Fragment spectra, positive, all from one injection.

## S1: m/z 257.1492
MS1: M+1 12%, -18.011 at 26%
s >25%: 70.065 [C4H8N+]; 98.060 [C5H8NO+]; 98.096 [C6H12N+]; 228.402; 228.434
m 5-25%: 59.595; 82.408; 109.186; 117.522
Result: The ion is C12H21N2O4+. (p = 0.90). Elutes at 19.7 min. Energy setting: 50.

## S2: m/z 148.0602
s >25%: 44.049 [C2H6N+]; 49.262; 56.050 [C3H6N+]; 84.044 [C4H6NO+]; 98.236; 138.371
Result: Likely formula C5H9NO4 ([M+H]+, ion C5H10NO4+). Class: Carboxylic acids and derivatives. (p = 0.83) The spectrum may be mixed. Elutes at 19.8 min. Energy setting: 50.
Ranked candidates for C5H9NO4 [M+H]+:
  glutamic acid, NC(CCC(=O)O)C(=O)O (37%)
  not listed (63%)

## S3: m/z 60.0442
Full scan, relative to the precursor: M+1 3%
s >25%: 43.018 [C2H3O+]; 60.044 [precursor]
w <5%: 42.034 [C2H4N+]
Result: Likely formula C2H5NO ([M+H]+, ion C2H6NO+). (p = 0.99). Elutes at 19.8 min. Energy setting: 50.
Ranked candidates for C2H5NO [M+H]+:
  Acetamide, CC(N)=O (22%)
  not listed (78%)

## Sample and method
Organism or sample type: Escherichia coli
MS platform: Thermo Orbitrap Exploris 240
This injection: material: culture supernatant; treatment: untreated growth control; time: 4 h; strain: clinical isolate
Study: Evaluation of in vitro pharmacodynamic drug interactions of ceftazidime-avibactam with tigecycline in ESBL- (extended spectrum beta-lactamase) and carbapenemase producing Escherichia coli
